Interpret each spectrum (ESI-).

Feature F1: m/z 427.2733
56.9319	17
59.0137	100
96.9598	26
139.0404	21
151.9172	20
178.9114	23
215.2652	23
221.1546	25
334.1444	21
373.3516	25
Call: Low-mass fragments fit 139.0404 C7H7O3-, 59.0137 C2H3O2-. No formula scored well. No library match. CE 27.5.

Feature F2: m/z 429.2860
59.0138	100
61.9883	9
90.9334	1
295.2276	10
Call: Tentative composition C23H41O7-. CE 27.5.
Peak formulas, by exact mass: 59.0138 = C2H3O2-; 295.2276 = C18H31O3-

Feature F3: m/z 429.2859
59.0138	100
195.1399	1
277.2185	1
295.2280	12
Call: Tentative composition C23H41O7-. CE 27.5.
Peak formulas, by exact mass: 59.0138 = C2H3O2-; 295.2280 = C18H31O3-

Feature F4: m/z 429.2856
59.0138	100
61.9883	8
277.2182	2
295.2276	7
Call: Tentative composition C23H41O7-. CE 27.5.
Peak formulas, by exact mass: 59.0138 = C2H3O2-; 295.2276 = C18H31O3-

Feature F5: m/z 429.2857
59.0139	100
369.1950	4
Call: Composition C23H41O7-; not identified further. CE 27.5.
Peak formulas, by exact mass: 59.0139 = C2H3O2-

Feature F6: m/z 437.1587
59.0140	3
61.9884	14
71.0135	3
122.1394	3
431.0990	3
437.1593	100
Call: Low-mass fragments fit 71.0135 C3H3O2-, 59.0140 C2H3O2-. No formula scored well. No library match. CE 27.5.

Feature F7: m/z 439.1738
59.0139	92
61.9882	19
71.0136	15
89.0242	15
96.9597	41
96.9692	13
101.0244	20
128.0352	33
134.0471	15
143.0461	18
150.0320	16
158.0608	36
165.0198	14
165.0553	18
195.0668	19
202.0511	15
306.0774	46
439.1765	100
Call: Low-mass fragments fit 143.0461 C5H7N2O3-, 134.0471 C5H4N5-, 128.0352 C5H6NO3-, 101.0244 C4H5O3-, 89.0242 C3H5O3-, 71.0136 C3H3O2-, 59.0139 C2H3O2-. Often a marker: 134.0471 (deprotonated adenine), 89.0242 (lactate); isomers are possible. No formula scored well. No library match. CE 27.5.

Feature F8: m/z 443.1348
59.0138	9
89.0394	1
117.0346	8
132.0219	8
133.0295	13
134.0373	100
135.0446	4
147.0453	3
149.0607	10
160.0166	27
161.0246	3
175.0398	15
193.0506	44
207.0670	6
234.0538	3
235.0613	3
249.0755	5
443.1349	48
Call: Likely Diferuloyl glycerol, COc1cc(C=CC(=O)OCC(O)COC(=O)C=Cc2ccc(O)c(OC)c2)ccc1O or a close isomer (C23H24O9, [M-H]-). CE 27.5.
Chance of each structure for C23H24O9 [M-H]-: Diferuloyl glycerol, COc1cc(C=CC(=O)OCC(O)COC(=O)C=Cc2ccc(O)c(OC)c2)ccc1O, p=0.13; none of these, p=0.87
Peak formulas, by exact mass: 59.0138 = C2H3O2-; 117.0346 = C8H5O-; 133.0295 = C8H5O2-; 134.0373 = C8H6O2-•; 149.0607 = C9H9O2-; 175.0398 = C10H7O3-; 193.0506 = C10H9O4-; 443.1349 = C23H23O9- precursor

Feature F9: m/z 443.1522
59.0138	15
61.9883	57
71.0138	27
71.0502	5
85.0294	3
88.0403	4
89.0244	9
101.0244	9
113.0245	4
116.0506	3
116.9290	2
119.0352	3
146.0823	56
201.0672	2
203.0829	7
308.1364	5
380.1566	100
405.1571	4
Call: Low-mass fragments fit 146.0823 C6H12NO3-, 101.0244 C4H5O3-, 89.0244 C3H5O3-, 71.0502 C4H7O-, 71.0138 C3H3O2-, 59.0138 C2H3O2-. Candidate ion formulas, none certain: C15H27N2O13-, score 0.48. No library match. CE 27.5.

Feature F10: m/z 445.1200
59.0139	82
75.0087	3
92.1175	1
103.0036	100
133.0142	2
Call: Candidate ion formulas, none certain: C15H25O15-, score 0.87; C28H17N2O4-, score 0.09. Assuming C15H25O15-: fragments: 103.0036 C3H3O4-, 59.0139 C2H3O2-. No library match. CE 27.5.

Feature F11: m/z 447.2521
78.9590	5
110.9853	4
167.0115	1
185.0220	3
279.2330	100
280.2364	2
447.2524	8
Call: Tentatively CCCCCC=CCC=CCCCCCCCC(=O)OCC(O)COP(=O)(O)OC or a related isomer (C22H41O7P, [M-H]-). Likely class: Glycerophospholipids. CE 27.5.
Chance of each structure for C22H41O7P [M-H]-: CCCCCC=CCC=CCCCCCCCC(=O)OCC(O)COP(=O)(O)OC, p=0.56; CCCCCC=CCC=CCCCCCCCC(=O)OC(CO)COP(=O)(O)OC (in silico), p=0.06; none of these, p=0.38
Peak formulas, by exact mass: 78.9590 = O3P-; 110.9853 = CH4O4P-; 279.2330 = C18H31O2-; 447.2524 = C22H40O7P- precursor

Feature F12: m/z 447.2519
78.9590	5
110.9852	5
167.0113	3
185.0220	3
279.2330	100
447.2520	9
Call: Tentatively CCCCCC=CCC=CCCCCCCCC(=O)OCC(O)COP(=O)(O)OC or a related isomer (C22H41O7P, [M-H]-). Likely class: Glycerophospholipids. CE 27.5.
Chance of each structure for C22H41O7P [M-H]-: CCCCCC=CCC=CCCCCCCCC(=O)OCC(O)COP(=O)(O)OC, p=0.56; CCCCCC=CCC=CCCCCCCCC(=O)OC(CO)COP(=O)(O)OC (in silico), p=0.06; none of these, p=0.38
Peak formulas, by exact mass: 78.9590 = O3P-; 110.9852 = CH4O4P-; 279.2330 = C18H31O2-; 447.2520 = C22H40O7P- precursor

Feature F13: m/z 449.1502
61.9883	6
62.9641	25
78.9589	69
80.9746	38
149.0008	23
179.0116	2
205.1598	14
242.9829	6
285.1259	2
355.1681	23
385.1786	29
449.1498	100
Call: Likely formula C19H32O8P2 ([M-H]-, ion C19H31O8P2-). CE 27.5.
Peak formulas, by exact mass: 78.9589 = O3P-; 80.9746 = H2O3P-; 149.0008 = C4H6O4P-; 205.1598 = C14H21O-; 242.9829 = C5H9O7P2-; 355.1681 = C18H28O5P- (CH3O3P lost); 449.1498 = C19H31O8P2- precursor

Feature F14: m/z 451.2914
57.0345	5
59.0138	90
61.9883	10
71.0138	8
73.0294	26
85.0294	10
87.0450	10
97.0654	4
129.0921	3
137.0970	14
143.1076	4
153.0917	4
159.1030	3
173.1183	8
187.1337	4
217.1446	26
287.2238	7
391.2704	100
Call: Losses from the precursor: C2H4O2 to 391.2704. Candidate ion formulas, none certain: C22H43O9-, score 0.87. Assuming C22H43O9-: fragments: 391.2704 C20H39O7-, 217.1446 C11H21O4-, 187.1337 C10H19O3-, 173.1183 C9H17O3-, 153.0917 C9H13O2-, 143.1076 C8H15O2-, 137.0970 C9H13O-, 97.0654 C6H9O-, 87.0450 C4H7O2-, 85.0294 C4H5O2-, 73.0294 C3H5O2-, 71.0138 C3H3O2-, 59.0138 C2H3O2-, 57.0345 C3H5O-. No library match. CE 27.5.

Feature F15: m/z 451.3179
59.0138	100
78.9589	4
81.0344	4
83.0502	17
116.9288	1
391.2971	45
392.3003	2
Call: Losses from the precursor: C2H4O2 to 391.2971. Candidate ion formulas, none certain: C25H43N2O5-, score 0.69; C23H48O6P-, score 0.28. If right, neutral C25H44N2O5, [M-H]-. Assuming C25H43N2O5-: peaks explained: 391.2971 C23H39N2O3-, 83.0502 C5H7O-, 81.0344 C5H5O-, 59.0138 C2H3O2-. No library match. CE 27.5.

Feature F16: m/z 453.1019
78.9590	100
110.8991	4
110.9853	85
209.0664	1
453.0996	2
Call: Likely formula C13H27O15P ([M-H]-, ion C13H26O15P-). CE 27.5.
Peak formulas, by exact mass: 78.9590 = O3P-; 110.9853 = CH4O4P-; 453.0996 = C13H26O15P- precursor

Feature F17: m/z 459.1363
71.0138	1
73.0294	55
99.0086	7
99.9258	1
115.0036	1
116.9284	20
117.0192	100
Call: Tentative composition C16H27O15-. CE 27.5.
Peak formulas, by exact mass: 73.0294 = C3H5O2-; 99.0086 = C4H3O3-; 117.0192 = C4H5O4-

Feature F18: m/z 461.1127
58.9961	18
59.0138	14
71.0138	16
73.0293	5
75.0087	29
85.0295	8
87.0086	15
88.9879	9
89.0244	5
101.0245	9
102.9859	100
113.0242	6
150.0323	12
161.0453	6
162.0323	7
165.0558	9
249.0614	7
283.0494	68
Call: Low-mass fragments fit 161.0453 C6H9O5-, 113.0242 C5H5O3-, 101.0245 C4H5O3-, 89.0244 C3H5O3-, 87.0086 C3H3O3-, 85.0295 C4H5O2-, 75.0087 C2H3O3-, 71.0138 C3H3O2-, 59.0138 C2H3O2-. Candidate ion formulas, none certain: C19H25O11S-, score 0.23. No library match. CE 27.5.

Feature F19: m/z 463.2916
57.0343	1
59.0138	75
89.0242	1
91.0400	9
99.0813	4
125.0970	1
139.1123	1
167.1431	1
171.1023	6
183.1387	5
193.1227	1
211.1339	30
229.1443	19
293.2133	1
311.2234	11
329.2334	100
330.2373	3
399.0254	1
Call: Tentatively the lipid MG 18:1;O3 (C21H40O7, [M+CH3COO]-). CE 27.5.
Peak formulas, by exact mass: 59.0138 = C2H3O2-; 91.0400 = C3H7O3-; 99.0813 = C6H11O-; 171.1023 = C9H15O3-; 183.1387 = C11H19O2-; 211.1339 = C12H19O3-; 229.1443 = C12H21O4-; 311.2234 = C18H31O4-; 329.2334 = C18H33O5-

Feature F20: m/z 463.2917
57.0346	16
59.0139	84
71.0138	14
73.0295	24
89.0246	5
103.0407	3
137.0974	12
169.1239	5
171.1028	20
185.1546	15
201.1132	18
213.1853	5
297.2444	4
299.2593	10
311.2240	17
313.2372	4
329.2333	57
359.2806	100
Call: Candidate ion formulas, none certain: C23H43O9-, score 0.87. Assuming C23H43O9-: assigned ions: 359.2806 C20H39O5-, 329.2333 C18H33O5-, 299.2593 C18H35O3-, 213.1853 C13H25O2-, 201.1132 C10H17O4-, 185.1546 C11H21O2-, 171.1028 C9H15O3-, 169.1239 C10H17O2-, 137.0974 C9H13O-, 89.0246 C3H5O3-, 73.0295 C3H5O2-, 71.0138 C3H3O2-, 59.0139 C2H3O2-, 57.0346 C3H5O-. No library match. CE 27.5.

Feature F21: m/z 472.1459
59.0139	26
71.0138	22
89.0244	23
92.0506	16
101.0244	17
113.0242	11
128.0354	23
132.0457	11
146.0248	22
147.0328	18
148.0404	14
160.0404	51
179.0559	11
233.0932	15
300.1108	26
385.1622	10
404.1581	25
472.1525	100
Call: Losses from the precursor: C12H20O10 to 148.0404. Low-mass fragments fit 128.0354 C5H6NO3-, 113.0242 C5H5O3-, 101.0244 C4H5O3-, 92.0506 C6H6N-, 89.0244 C3H5O3-, 71.0138 C3H3O2-, 59.0139 C2H3O2-. Often a marker: 113.0242 (hexuronic acid or hexose fragment), 89.0244 (lactate); isomers are possible. No formula scored well. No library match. CE 27.5.

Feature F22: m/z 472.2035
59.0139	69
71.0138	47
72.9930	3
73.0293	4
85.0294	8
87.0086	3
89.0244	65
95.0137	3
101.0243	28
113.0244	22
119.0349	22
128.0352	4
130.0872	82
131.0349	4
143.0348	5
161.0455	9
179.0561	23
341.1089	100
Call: Low-mass fragments fit 161.0455 C6H9O5-, 143.0348 C6H7O4-, 130.0872 C6H12NO2-, 119.0349 C4H7O4-, 113.0244 C5H5O3-, 101.0243 C4H5O3-, 89.0244 C3H5O3-, 85.0294 C4H5O2-, 71.0138 C3H3O2-, 59.0139 C2H3O2-. Often a marker: 113.0244 (hexuronic acid or hexose fragment), 89.0244 (lactate); isomers are possible. No formula scored well. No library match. CE 27.5.

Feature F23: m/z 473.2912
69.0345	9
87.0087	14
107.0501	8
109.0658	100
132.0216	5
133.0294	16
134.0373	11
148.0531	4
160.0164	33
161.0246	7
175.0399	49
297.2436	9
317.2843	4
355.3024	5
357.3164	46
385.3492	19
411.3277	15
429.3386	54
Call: Low-mass fragments fit 109.0658 C7H9O-, 107.0501 C7H7O-, 87.0087 C3H3O3-, 69.0345 C4H5O-. No formula scored well. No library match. CE 27.5.

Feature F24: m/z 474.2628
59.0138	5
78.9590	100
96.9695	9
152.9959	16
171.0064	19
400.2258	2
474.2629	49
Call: Tentatively GP-NAE 18:3, CCC=CCC=CCC=CCCCCCCCC(=O)NCCOP(=O)(O)OCC(O)CO or a related isomer (C23H42NO7P, [M-H]-). Likely class: Glycerophospholipids. CE 27.5.
Chance of each structure for C23H42NO7P [M-H]-: GP-NAE 18:3, CCC=CCC=CCC=CCCCCCCCC(=O)NCCOP(=O)(O)OCC(O)CO, p=0.58; CCC=CCC=CCC=CCCCCCCCC(=O)C(CN)OP(=O)(O)OCC(O)CO, p=0.06; none of these, p=0.36
Peak formulas, by exact mass: 59.0138 = C2H3O2-; 78.9590 = O3P-; 96.9695 = H2O4P-; 152.9959 = C3H6O5P-; 171.0064 = C3H8O6P-; 474.2629 = C23H41NO7P- precursor

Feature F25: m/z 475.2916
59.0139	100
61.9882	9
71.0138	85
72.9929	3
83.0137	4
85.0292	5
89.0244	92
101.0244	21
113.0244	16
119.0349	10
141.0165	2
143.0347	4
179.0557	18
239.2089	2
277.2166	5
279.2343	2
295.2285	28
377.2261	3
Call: Tentative composition C24H43O9-. CE 27.5.
Peak formulas, by exact mass: 59.0139 = C2H3O2-; 71.0138 = C3H3O2-; 85.0292 = C4H5O2-; 89.0244 = C3H5O3-; 101.0244 = C4H5O3-; 113.0244 = C5H5O3-; 119.0349 = C4H7O4-; 179.0557 = C6H11O6-; 277.2166 = C18H29O2-; 295.2285 = C18H31O3-

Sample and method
Study organism: Triticum aestivum
Mass spectrometer: Q Exactive
Title: Reference metabolome of Triticum aestivum, several tissues, redundant spectra removed
